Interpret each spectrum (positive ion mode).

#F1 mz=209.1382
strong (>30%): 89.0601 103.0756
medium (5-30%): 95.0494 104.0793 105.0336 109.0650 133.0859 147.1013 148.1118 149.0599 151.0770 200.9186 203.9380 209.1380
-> [M+H]+ of C9H20O5; best candidate, uncertain: COCCOCCOCCOCCO. It comes off at 1.4 min.
Peaks:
- 89.0601 = C4H9O2+ loss of C5H12O3
- 95.0494 = C6H7O+ loss of C3H14O4
- 103.0756 = C5H11O2+ loss of C4H10O3
- 109.0650 = C7H9O+ loss of C2H12O4
- 147.1013 = C7H15O3+ loss of C2H6O2
- 209.1380 = precursor
Possible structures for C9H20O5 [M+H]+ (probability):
- COCCOCCOCCOCCO (54%)
- none of these (46%)

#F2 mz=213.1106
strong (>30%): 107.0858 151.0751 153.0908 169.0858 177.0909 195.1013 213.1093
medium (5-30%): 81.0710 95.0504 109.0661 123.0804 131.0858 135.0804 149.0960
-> Losses from the precursor: H2O to 195.1013, 2 H2O to 177.0909, C2H4O2 to 153.0908, CH2O2 + H2O to 149.0960. By mass alone: 107.0858 C8H11+. It comes off at 1.4 min.

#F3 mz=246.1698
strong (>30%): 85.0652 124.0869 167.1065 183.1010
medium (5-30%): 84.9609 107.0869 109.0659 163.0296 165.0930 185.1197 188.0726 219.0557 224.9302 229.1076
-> Tentative composition C12H24NO4+. It comes off at 1.4 min.

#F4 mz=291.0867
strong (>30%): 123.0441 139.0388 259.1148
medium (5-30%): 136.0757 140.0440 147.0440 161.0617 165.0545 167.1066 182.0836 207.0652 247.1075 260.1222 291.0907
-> [M+H]+ of C15H14O6, probably epicatechin, Oc1cc(O)c2c(c1)OC(c1ccc(O)c(O)c1)C(O)C2. Likely class: Flavonoids. It comes off at 1.4 min.
Peaks:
- 123.0441 = C7H7O2+ loss of C8H8O4
- 139.0388 = C7H7O3+ loss of C8H8O3
- 147.0440 = C9H7O2+ loss of C6H8O4
- 165.0545 = C9H9O3+ loss of C6H6O3
- 207.0652 = C11H11O4+ loss of C4H4O2
Possible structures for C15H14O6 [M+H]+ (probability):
- epicatechin, Oc1cc(O)c2c(c1)OC(c1ccc(O)c(O)c1)C(O)C2 (81%)
- Oc1cc(O)c(CC2OC2c2ccc(O)c(O)c2)c(O)c1 (3%)
- none of these (16%)

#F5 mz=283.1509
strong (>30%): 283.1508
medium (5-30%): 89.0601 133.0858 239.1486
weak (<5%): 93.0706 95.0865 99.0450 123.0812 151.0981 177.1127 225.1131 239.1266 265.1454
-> Tentative composition C13H24NaO5+. A better scan would help confirm this. It comes off at 1.4 min.

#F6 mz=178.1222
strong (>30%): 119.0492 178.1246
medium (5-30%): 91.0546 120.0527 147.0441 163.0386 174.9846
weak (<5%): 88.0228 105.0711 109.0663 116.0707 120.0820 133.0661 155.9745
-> Losses from the precursor: C3H9N to 119.0492. By mass alone: 91.0546 C7H7+. Possible markers: 91.0546 (benzyl or tropylium). It comes off at 1.4 min.

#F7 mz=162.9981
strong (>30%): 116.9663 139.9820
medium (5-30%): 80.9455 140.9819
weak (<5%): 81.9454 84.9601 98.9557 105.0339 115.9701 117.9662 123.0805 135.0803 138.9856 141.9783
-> Reads as inorganic or metal-containing ion. It comes off at 1.4 min.

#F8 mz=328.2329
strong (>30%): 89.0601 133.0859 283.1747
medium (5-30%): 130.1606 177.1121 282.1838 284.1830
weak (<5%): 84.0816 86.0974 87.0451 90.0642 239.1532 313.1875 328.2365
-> [M+NH4]+ of C14H30O7; best candidate, uncertain: CCOCCOCCOCCOCCOCCOCCO. Likely class: Organooxygen compounds. It comes off at 1.4 min.
Peaks:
- 89.0601 = C4H9O2+
- 177.1121 = C8H17O4+ loss of C6H17NO3
- 283.1747 = C12H27O7+ loss of C2H7N
- 328.2365 = precursor
Possible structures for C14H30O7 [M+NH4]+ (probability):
- CCOCCOCCOCCOCCOCCOCCO (61%)
- none of these (39%)

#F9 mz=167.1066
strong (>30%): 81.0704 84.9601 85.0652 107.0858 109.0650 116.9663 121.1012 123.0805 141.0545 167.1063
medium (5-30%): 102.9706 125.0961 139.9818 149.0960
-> Ion C10H15O2+, likely [M+H]+ of C10H14O2; structure open. It comes off at 1.5 min.
Peaks:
- 81.0704 = C6H9+ loss of C4H6O2
- 85.0652 = C5H9O+ loss of C5H6O
- 107.0858 = C8H11+ loss of C2H4O2
- 109.0650 = C7H9O+ loss of C3H6O
- 121.1012 = C9H13+ loss of CH2O2
- 123.0805 = C8H11O+ loss of C2H4O
- 125.0961 = C8H13O+ loss of C2H2O
- 149.0960 = C10H13O+ loss of H2O
- 167.1063 = precursor

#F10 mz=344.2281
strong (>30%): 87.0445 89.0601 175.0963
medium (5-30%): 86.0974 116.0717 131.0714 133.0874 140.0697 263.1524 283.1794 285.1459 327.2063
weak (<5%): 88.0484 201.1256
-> [M+NH4]+ of C14H30O8, probably heptaethylene glycol, OCCOCCOCCOCCOCCOCCOCCO. A better scan would help confirm this. It comes off at 1.5 min.
Peaks:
- 87.0445 = C4H7O2+
- 89.0601 = C4H9O2+ (*CCOCCO)
- 131.0714 = C6H11O3+
- 175.0963 = C8H15O4+ loss of C6H19NO4
Possible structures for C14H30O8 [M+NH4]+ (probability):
- heptaethylene glycol, OCCOCCOCCOCCOCCOCCOCCO (70%)
- none of these (30%)

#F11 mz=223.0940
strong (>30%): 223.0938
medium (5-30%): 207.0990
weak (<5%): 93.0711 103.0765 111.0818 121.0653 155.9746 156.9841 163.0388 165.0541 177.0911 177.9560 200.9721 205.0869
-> Tentative composition C10H16NaO4+. A better scan would help confirm this. It comes off at 1.5 min.

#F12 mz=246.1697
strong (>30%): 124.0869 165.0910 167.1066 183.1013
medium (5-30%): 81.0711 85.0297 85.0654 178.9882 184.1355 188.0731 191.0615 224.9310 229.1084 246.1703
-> Ion C12H24NO4+, likely [M+NH4]+ of C12H20O4; structure open. It comes off at 1.5 min.

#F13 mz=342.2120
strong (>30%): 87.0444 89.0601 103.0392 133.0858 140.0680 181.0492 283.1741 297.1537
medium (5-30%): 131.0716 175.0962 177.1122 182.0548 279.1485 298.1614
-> Tentative composition C14H32NO8+. It comes off at 1.5 min.
Peaks:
- 87.0444 = C4H7O2+
- 89.0601 = C4H9O2+
- 103.0392 = C4H7O3+
- 175.0962 = C8H15O4+ loss of C6H17NO4
- 177.1122 = C8H17O4+ loss of C6H15NO4
- 181.0492 = C9H9O4+ loss of C5H23NO4
- 283.1741 = C12H27O7+ loss of C2H5NO
- 297.1537 = C12H25O8+ loss of C2H7N

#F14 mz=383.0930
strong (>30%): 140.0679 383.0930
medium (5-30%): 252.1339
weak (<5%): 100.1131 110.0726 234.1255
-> Tentative composition C15H20NaO10+. A better scan would help confirm this. It comes off at 1.6 min.

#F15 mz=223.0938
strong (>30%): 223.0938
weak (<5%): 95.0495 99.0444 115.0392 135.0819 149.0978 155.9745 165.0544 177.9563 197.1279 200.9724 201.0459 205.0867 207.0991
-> Ion C10H16NaO4+, likely [M+Na]+ of C10H16O4; structure open. It comes off at 1.6 min.

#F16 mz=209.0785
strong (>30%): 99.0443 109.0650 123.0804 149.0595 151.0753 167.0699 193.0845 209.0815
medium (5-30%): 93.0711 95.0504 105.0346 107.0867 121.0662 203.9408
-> By mass alone: 109.0650 C7H9O+, 99.0443 C5H7O2+. It comes off at 1.6 min.

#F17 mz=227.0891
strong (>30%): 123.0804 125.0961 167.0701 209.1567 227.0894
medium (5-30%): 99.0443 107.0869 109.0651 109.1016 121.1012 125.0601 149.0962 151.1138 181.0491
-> The ion is C9H16NaO5+. This ion alone may not settle the call. It comes off at 1.6 min.

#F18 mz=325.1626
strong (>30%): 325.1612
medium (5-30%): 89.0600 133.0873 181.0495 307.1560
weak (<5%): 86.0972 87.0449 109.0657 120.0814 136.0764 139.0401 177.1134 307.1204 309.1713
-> By mass alone: 136.0764 C8H10NO+, 120.0814 C8H10N+, 109.0657 C7H9O+, 89.0600 C4H9O2+, 87.0449 C4H7O2+, 86.0972 C5H12N+. Possible markers: 89.0600 (polyethylene glycol unit). It comes off at 1.6 min.

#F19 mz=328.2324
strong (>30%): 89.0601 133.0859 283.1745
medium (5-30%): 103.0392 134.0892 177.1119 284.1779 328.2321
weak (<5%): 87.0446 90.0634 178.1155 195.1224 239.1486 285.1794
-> [M+NH4]+ of C14H30O7; best candidate, uncertain: CCOCCOCCOCCOCCOCCOCCO. It comes off at 1.6 min.
Peaks:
- 89.0601 = C4H9O2+
- 103.0392 = C4H7O3+
- 177.1119 = C8H17O4+ loss of C6H17NO3
- 195.1224 = C8H19O5+ loss of C6H15NO2
- 239.1486 = C10H23O6+ loss of C4H11NO
- 283.1745 = C12H27O7+ loss of C2H7N
- 328.2321 = precursor
Possible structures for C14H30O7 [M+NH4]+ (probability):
- CCOCCOCCOCCOCCOCCOCCO (62%)
- none of these (38%)

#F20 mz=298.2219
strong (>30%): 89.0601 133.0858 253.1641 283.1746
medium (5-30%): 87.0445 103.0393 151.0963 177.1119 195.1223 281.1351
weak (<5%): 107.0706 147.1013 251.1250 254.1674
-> Tentative composition C13H32NO6+. It comes off at 1.7 min.
Peaks:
- 87.0445 = C4H7O2+
- 89.0601 = C4H9O2+
- 103.0393 = C4H7O3+ loss of C9H25NO3
- 147.1013 = C7H15O3+ loss of C6H17NO3
- 151.0963 = C6H15O4+ loss of C7H17NO2
- 195.1223 = C8H19O5+ loss of C5H13NO
- 253.1641 = C11H25O6+ loss of C2H7N

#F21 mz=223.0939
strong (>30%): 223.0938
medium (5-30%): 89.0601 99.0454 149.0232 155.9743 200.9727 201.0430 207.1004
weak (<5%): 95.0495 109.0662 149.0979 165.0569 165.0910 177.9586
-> The ion is C10H16NaO4+. A better scan would help confirm this. It comes off at 1.7 min.

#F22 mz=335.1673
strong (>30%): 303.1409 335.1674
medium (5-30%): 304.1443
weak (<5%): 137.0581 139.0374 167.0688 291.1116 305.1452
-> Tentative composition C13H28NaO8+. This ion alone may not settle the call. It comes off at 1.7 min.
Peaks:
- 303.1409 = C12H24NaO7+ loss of CH4O
- 335.1674 = precursor

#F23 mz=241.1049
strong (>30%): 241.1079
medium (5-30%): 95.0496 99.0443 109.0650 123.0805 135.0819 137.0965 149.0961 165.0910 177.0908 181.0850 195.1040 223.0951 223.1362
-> Losses from the precursor: H2O to 223.0951, C2H4O2 to 181.0850. By mass alone: 99.0443 C5H7O2+. It comes off at 1.7 min.

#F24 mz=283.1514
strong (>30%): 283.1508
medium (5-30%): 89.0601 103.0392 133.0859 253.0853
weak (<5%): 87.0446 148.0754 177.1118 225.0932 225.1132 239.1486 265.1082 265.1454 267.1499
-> Tentative composition C13H24NaO5+. It comes off at 1.7 min.
Peaks:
- 87.0446 = C4H7O2+ loss of C9H17NaO3
- 89.0601 = C4H9O2+ loss of C9H15NaO3
- 103.0392 = C4H7O3+ loss of C9H17NaO2
- 177.1118 = C8H17O4+ loss of C5H7NaO
- 283.1508 = precursor

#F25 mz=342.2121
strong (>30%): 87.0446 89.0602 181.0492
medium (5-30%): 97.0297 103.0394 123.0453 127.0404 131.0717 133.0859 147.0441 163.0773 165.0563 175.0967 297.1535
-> Tentative composition C14H32NO8+. It comes off at 1.7 min.
Peaks:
- 87.0446 = C4H7O2+
- 89.0602 = C4H9O2+
- 103.0394 = C4H7O3+
- 147.0441 = C9H7O2+ loss of C5H25NO6
- 175.0967 = C8H15O4+ loss of C6H17NO4
- 181.0492 = C9H9O4+ loss of C5H23NO4
- 297.1535 = C12H25O8+ loss of C2H7N

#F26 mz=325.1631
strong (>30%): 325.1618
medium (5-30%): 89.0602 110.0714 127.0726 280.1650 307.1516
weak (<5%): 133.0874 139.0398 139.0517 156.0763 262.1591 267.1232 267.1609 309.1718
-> Ion C15H26NaO6+, likely [M+Na]+ of C15H26O6; structure open. A better scan would help confirm this. It comes off at 1.8 min.
Peaks:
- 89.0602 = C4H9O2+
- 127.0726 = C5H12NaO2+ loss of C10H14O4
- 139.0398 = C7H7O3+ loss of C8H19NaO3
- 307.1516 = C15H24NaO5+ loss of H2O
- 325.1618 = precursor

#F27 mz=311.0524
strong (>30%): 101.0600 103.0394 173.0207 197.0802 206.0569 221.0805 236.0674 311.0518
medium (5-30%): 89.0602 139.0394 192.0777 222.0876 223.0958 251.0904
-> The ion is C15H12NaO6+. This ion alone may not settle the call. It comes off at 1.8 min.

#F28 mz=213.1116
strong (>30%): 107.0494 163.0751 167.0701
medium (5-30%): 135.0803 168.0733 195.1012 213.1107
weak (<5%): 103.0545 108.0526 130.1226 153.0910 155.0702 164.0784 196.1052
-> [M+H]+ of C11H16O4; best candidate, uncertain: 4-(3-hydroxypropyl)-2,6-dimethoxyphenol, COc1cc(CCCO)cc(OC)c1O. Likely class: Phenols. It comes off at 1.8 min.
Peaks:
- 107.0494 = C7H7O+ loss of C4H10O3
- 135.0803 = C9H11O+ loss of C2H6O3
- 163.0751 = C10H11O2+ loss of CH6O2
- 167.0701 = C9H11O3+ loss of C2H6O
- 195.1012 = C11H15O3+ loss of H2O
- 213.1107 = precursor
Possible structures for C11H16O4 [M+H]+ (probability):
- 4-(3-hydroxypropyl)-2,6-dimethoxyphenol, COc1cc(CCCO)cc(OC)c1O (68%)
- none of these (32%)

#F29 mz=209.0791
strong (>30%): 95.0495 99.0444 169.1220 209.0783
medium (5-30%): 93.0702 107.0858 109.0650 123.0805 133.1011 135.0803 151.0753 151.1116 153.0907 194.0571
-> Losses from the precursor: C2H2O3 to 135.0803. By mass alone: 123.0805 C8H11O+, 109.0650 C7H9O+, 107.0858 C8H11+, 99.0444 C5H7O2+, 95.0495 C6H7O+, 93.0702 C7H9+. It comes off at 1.9 min.

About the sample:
Listed for the study as a whole: Homo sapiens, environmental samples
Instrument: Orbitrap (Q-Exactive)
Study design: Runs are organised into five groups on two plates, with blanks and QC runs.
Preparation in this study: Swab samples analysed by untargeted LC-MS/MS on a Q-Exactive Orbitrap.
Run details: material: swab
